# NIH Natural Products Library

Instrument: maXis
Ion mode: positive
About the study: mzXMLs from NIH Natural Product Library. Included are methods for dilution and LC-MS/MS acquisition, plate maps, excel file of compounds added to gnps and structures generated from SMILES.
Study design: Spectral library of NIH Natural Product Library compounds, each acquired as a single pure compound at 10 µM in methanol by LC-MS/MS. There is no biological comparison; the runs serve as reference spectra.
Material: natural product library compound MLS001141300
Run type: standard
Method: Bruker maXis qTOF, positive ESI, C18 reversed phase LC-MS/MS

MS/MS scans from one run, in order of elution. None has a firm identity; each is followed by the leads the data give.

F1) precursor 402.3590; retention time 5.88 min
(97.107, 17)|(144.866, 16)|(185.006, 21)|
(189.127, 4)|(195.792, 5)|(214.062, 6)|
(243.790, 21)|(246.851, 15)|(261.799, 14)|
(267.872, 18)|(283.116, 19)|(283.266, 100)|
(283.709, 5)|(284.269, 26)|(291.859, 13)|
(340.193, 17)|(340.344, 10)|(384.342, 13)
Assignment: Best ion formula, uncertain: C23H48NO4+. This scan alone may not settle the call. Much of the strong signal is not assigned to this ion.

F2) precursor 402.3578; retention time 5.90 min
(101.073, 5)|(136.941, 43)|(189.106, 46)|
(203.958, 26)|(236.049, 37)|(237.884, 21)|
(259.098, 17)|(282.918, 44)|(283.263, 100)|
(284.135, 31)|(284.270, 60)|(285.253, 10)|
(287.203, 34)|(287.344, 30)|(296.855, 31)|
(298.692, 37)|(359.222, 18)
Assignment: Best ion formula, uncertain: C23H48NO4+. This scan alone may not settle the call. Much of the strong signal is not assigned to this ion.

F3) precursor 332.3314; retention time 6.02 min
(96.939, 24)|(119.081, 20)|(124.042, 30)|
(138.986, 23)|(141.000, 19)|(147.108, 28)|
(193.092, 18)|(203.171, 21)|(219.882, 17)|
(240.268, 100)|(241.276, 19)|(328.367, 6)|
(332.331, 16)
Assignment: Benzyl-dimethyl-tetradecylammonium, CCCCCCCCCCCCCC[N+](C)(C)Cc1ccccc1 or a close isomer (C23H42N, [M]+). Much of the strong signal is not assigned to this ion.

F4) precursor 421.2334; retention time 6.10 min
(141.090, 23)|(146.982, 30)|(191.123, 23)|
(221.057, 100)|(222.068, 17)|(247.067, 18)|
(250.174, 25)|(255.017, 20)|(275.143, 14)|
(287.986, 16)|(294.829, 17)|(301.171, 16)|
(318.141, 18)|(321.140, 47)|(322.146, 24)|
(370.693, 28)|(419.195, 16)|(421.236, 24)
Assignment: Composition C18H39NaO7P+; not identified further. Much of the strong signal is not assigned to this ion.

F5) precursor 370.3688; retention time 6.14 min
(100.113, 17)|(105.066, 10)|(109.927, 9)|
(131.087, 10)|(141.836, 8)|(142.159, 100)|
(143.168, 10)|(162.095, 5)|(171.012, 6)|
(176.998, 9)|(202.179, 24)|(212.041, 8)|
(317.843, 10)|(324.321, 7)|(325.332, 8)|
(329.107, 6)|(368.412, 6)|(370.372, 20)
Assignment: Best ion formula, uncertain: C23H48NO2+.
Fragment ions: 100.113 = C6H14N+; 142.159 = C9H20N+; 202.179 = C11H24NO2+; 370.372 = C23H48NO2+ (precursor)

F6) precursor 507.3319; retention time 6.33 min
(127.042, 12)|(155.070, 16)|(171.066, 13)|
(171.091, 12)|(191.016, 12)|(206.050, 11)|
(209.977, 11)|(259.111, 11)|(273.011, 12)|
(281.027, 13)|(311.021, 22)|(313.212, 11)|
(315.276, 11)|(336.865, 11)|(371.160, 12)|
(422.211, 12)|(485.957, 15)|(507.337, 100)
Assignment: Best ion formula, uncertain: C29H47O7+. This scan alone may not settle the call. Much of the strong signal is not assigned to this ion.

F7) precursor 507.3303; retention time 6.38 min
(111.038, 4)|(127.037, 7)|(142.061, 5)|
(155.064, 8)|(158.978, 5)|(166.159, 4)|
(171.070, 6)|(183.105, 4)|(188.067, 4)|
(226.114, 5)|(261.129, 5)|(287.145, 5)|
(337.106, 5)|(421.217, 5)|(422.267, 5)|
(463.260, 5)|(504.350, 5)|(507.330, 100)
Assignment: Best ion formula, uncertain: C29H47O7+. This scan alone may not settle the call.

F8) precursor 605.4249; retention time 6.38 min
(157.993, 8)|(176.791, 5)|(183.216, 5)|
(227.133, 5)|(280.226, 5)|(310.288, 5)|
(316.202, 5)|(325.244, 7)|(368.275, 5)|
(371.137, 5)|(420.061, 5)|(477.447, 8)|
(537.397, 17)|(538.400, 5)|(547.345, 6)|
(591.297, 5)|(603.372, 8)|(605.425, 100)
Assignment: Best ion formula, uncertain: C30H62NaO10+. This ion alone may not settle the call.

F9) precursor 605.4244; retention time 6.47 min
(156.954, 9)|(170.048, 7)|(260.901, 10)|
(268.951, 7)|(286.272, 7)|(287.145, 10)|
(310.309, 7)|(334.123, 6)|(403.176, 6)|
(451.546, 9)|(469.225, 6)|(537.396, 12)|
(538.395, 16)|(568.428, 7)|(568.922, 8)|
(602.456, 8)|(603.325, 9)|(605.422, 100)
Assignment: Best ion formula, uncertain: C30H62NaO10+. This ion alone may not settle the call.

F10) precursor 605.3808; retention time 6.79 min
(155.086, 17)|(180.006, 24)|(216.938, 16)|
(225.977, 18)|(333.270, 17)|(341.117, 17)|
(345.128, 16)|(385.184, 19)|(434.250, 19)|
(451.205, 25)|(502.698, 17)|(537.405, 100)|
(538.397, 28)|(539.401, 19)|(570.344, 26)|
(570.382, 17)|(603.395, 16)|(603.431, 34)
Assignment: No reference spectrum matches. No formula scored well. Losses from the precursor: H2O + NH3 to 570.344.

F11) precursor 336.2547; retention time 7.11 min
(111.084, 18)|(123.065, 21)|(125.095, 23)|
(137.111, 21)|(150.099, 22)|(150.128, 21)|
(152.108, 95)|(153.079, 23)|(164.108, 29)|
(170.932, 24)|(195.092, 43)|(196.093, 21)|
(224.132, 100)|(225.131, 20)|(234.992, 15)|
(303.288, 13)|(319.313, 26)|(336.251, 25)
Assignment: Best ion formula, uncertain: C20H34NO3+. Much of the strong signal is not assigned to this ion.

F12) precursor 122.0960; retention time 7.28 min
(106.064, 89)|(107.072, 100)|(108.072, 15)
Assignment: Tentatively N,N-Dimethylaniline, CN(C)c1ccccc1 (C8H11N, [M+H]+).
Fragment ions: 106.064 = C7H8N+ (loss of CH4)
Ranked candidates for C8H11N [M+H]+: N,N-Dimethylaniline, CN(C)c1ccccc1 0.66; not listed 0.34

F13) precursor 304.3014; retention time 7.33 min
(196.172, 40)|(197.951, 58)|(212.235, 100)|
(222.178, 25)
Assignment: Best ion formula, uncertain: C21H38N+. This scan alone may not settle the call. Much of the strong signal is not assigned to this ion.

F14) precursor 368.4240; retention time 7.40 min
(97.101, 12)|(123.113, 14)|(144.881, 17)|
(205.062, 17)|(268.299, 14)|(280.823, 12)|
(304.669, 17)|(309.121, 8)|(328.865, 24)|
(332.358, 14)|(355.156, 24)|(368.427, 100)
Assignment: Best ion formula, uncertain: C25H54N+. Much of the strong signal is not assigned to this ion.

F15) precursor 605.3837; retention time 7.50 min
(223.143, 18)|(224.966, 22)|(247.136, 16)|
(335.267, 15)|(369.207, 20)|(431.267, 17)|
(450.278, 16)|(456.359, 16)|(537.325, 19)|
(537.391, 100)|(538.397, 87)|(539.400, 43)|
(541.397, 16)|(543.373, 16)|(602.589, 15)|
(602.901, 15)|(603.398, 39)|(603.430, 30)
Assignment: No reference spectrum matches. No formula scored well. Losses from the precursor: C5H8 to 537.325.

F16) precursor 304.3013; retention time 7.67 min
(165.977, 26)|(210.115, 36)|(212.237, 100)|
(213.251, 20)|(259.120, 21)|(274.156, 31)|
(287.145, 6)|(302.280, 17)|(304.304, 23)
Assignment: Tentatively Benzododecinium, CCCCCCCCCCCC[N+](C)(C)Cc1ccccc1 or a related isomer (C21H38N, [M]+).

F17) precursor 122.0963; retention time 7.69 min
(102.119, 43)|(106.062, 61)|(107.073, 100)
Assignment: Likely formula C8H11N ([M+H]+, ion C8H12N+).

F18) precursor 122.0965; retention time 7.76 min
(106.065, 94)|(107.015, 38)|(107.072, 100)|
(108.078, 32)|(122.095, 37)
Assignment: Tentatively N,N-Dimethylaniline, CN(C)c1ccccc1 (C8H11N, [M+H]+).
Fragment ions: 106.065 = C7H8N+ (loss of CH4); 122.095 = C8H12N+ (precursor)
Ranked candidates for C8H11N [M+H]+: N,N-Dimethylaniline, CN(C)c1ccccc1 0.63; not listed 0.37

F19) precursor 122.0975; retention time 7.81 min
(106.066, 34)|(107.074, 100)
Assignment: Likely formula C8H11N ([M+H]+, ion C8H12N+). This scan alone may not settle the call.
Fragment ions: 106.066 = C7H8N+ (loss of CH4)
Ranked candidates for C8H11N [M+H]+: N,N-Dimethylaniline, CN(C)c1ccccc1 0.14; 3,5-Xylidine, Cc1cc(C)cc(N)c1 0.08; 2,4-Dimethylaniline, Cc1ccc(N)c(C)c1 0.07; 2,4,6-Trimethylpyridine, Cc1cc(C)nc(C)c1 0.07; not listed 0.64

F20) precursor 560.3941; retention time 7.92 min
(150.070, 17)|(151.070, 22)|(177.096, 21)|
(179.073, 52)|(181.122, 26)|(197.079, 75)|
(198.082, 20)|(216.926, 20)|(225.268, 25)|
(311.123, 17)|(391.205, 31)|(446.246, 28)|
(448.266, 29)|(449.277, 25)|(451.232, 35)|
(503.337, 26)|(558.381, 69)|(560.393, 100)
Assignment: Best ion formula, uncertain: C31H55NNaO6+. This scan alone may not settle the call.

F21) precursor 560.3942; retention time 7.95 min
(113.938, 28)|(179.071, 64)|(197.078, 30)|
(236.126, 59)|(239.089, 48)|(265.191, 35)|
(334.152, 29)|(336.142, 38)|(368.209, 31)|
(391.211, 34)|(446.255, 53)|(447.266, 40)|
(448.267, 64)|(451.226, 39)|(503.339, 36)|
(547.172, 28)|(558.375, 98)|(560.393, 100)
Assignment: Best ion formula, uncertain: C31H55NNaO6+. This scan alone may not settle the call.

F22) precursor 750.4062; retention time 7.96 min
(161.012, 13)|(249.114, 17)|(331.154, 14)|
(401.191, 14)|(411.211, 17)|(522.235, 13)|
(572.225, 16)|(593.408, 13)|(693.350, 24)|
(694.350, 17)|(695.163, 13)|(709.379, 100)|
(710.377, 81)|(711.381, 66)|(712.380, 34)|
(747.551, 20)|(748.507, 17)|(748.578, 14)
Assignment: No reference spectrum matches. Candidate ion formulas, none certain: C39H60NO13+ (75% of fragment height). Losses from the precursor: C4H8 to 694.350.

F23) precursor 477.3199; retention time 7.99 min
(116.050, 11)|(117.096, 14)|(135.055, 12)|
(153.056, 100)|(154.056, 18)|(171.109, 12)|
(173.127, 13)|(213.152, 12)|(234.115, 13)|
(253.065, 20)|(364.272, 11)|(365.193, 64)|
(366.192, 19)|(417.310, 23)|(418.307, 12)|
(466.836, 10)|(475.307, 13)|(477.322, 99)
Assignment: Best ion formula, uncertain: C26H46NaO6+. This scan alone may not settle the call.

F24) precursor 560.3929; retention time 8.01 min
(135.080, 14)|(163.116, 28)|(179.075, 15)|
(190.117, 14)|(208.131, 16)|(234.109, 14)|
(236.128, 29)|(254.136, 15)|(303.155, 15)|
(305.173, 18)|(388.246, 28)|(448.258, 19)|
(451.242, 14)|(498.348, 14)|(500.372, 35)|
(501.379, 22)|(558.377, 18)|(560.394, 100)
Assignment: Likely formula C31H55NO6 ([M+Na]+, ion C31H55NNaO6+). This scan alone may not settle the call.
Fragment ions: 208.131 = C10H19NNaO2+; 234.109 = C11H17NNaO3+; 303.155 = C16H24NaO4+; 388.246 = C21H35NNaO4+; 500.372 = C29H51NNaO4+ (loss of C2H4O2); 560.394 = C31H55NNaO6+ (precursor)

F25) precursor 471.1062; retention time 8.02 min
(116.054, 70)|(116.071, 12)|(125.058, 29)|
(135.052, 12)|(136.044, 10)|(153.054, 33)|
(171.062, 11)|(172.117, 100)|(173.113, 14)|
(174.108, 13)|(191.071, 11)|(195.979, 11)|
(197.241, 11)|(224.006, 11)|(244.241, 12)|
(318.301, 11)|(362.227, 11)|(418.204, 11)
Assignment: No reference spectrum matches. Candidate ion formulas, none certain: C19H23N2O10S+ (72% of fragment height). Small ions: 116.071 C5H10NO2+.
